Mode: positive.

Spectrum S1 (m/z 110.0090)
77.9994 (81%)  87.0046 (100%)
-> Probably not a sample metabolite as such: magnesium adduct ion, MgC3H4NO2+. Confidence 0.76. Eluted at 419 s.

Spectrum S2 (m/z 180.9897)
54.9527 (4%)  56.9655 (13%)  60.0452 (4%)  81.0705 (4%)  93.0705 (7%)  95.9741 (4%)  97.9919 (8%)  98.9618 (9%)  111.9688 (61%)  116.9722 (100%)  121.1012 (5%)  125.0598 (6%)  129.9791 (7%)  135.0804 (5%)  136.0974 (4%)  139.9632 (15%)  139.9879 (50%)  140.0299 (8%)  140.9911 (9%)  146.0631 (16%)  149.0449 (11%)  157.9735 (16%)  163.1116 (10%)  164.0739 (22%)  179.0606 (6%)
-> Reads as inorganic or metal-containing ion. Confidence 0.80. Eluted at 420 s.

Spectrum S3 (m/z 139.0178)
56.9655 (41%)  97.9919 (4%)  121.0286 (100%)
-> Reads as inorganic or metal-containing ion. This scan alone may not settle the call. Confidence 0.78. Eluted at 420 s.

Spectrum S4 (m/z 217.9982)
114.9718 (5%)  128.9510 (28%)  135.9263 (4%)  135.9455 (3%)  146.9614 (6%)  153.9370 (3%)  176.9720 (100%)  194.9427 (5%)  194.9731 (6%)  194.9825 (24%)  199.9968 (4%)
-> Reads as inorganic or metal-containing ion. Confidence 0.80. Eluted at 420 s.

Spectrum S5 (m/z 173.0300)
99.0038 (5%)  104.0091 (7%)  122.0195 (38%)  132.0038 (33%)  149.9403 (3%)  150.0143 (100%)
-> Reads as inorganic or metal-containing ion. This scan alone may not settle the call. Confidence 0.78. Eluted at 421 s.

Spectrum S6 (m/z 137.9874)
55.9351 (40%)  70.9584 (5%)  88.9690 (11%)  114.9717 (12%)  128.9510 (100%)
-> Reads as inorganic or metal-containing ion. Confidence 0.80. Eluted at 421 s.

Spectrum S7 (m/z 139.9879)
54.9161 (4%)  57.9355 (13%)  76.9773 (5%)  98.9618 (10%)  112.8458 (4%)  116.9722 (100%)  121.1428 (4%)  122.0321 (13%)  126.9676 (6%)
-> Reads as inorganic or metal-containing ion. Confidence 0.80. Eluted at 422 s.

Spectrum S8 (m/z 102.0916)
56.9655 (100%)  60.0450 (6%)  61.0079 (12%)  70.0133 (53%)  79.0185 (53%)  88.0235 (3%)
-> Best ion formula, uncertain: C5H12NO+. Possibly formed in the source. Much of the strong signal is not assigned to this ion. Eluted at 423 s.

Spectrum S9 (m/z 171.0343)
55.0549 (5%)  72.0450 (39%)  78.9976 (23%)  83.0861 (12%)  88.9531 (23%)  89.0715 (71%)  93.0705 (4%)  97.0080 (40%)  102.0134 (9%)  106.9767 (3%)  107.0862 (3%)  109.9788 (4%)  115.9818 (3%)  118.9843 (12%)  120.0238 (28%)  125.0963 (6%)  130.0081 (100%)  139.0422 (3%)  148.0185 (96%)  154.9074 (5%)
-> Low-mass fragments fit 55.0549 C4H7+. Eluted at 424 s.

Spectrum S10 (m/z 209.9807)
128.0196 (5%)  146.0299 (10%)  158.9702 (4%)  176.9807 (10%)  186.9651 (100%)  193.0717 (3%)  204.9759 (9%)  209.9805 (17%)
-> Reads as inorganic or metal-containing ion. Confidence 0.80. Eluted at 424 s.

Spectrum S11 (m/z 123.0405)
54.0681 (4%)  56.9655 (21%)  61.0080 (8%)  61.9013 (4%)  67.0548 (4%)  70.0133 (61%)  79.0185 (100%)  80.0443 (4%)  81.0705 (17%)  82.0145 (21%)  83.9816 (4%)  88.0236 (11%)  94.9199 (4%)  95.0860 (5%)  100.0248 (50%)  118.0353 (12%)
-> Probably not a sample metabolite as such: magnesium adduct ion, MgC4H7N2O+. Confidence 0.75. Eluted at 426 s.

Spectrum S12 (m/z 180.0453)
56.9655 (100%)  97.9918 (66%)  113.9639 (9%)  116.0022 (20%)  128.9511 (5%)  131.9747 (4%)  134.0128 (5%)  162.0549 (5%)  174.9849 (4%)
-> Probably not a sample metabolite as such: calcium adduct ion, CaC6H10N3O+. Confidence 0.94. Eluted at 426 s.

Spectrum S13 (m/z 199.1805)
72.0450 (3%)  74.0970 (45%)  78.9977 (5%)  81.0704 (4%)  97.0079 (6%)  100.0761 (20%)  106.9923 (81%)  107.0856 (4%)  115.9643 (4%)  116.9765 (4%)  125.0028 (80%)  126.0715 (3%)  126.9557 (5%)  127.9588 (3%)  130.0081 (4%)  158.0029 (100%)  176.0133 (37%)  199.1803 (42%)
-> C11H23N2O+; most likely C11H22N2O as [M+H]+. No structure assigned. Much of the strong signal is not assigned to this ion. Eluted at 427 s.

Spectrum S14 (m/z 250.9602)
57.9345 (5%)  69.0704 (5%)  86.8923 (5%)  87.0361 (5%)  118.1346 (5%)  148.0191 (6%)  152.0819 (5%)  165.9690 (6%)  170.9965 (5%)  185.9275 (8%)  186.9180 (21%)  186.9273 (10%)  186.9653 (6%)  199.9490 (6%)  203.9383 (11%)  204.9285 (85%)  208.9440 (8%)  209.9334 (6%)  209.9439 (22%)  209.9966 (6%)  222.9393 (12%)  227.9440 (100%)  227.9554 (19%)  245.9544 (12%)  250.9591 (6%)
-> Reads as inorganic or metal-containing ion. Confidence 0.80. Eluted at 427 s.

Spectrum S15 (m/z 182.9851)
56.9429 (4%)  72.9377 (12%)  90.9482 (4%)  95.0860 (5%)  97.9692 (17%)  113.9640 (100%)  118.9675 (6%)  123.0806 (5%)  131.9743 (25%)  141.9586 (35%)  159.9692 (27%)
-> Reads as inorganic or metal-containing ion. Confidence 0.80. Eluted at 427 s.

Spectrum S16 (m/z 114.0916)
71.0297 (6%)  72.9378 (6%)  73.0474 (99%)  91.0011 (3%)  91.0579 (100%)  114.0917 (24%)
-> Ion formula C6H12NO+; adduct and structure open. This scan alone may not settle the call. Much of the strong signal is not assigned to this ion. Eluted at 428 s.

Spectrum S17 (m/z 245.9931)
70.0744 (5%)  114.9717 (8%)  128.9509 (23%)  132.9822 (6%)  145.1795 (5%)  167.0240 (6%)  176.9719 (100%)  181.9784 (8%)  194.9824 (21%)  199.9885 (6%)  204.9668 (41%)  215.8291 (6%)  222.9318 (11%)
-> Reads as inorganic or metal-containing ion. Confidence 0.80. Eluted at 428 s.

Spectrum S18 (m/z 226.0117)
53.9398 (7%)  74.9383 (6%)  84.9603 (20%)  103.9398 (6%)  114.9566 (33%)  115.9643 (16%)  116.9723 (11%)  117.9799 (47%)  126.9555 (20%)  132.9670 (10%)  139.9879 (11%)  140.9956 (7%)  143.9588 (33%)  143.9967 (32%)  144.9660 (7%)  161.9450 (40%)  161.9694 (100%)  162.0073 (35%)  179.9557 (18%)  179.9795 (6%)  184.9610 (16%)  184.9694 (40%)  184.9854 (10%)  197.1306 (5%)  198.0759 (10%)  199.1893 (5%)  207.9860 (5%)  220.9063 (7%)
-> Reads as inorganic or metal-containing ion. Confidence 0.80. Eluted at 428 s.

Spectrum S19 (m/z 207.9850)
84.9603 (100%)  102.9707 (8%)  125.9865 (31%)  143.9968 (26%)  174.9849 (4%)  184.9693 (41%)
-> Reads as inorganic or metal-containing ion. Confidence 0.80. Eluted at 429 s.

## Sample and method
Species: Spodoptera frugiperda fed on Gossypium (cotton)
Acquired on: Q Exactive
Preparation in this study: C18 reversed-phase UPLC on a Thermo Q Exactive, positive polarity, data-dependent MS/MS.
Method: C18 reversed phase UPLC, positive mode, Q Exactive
Material: larval faeces
Dataset: Massive Cotton pos gutcontent faeces
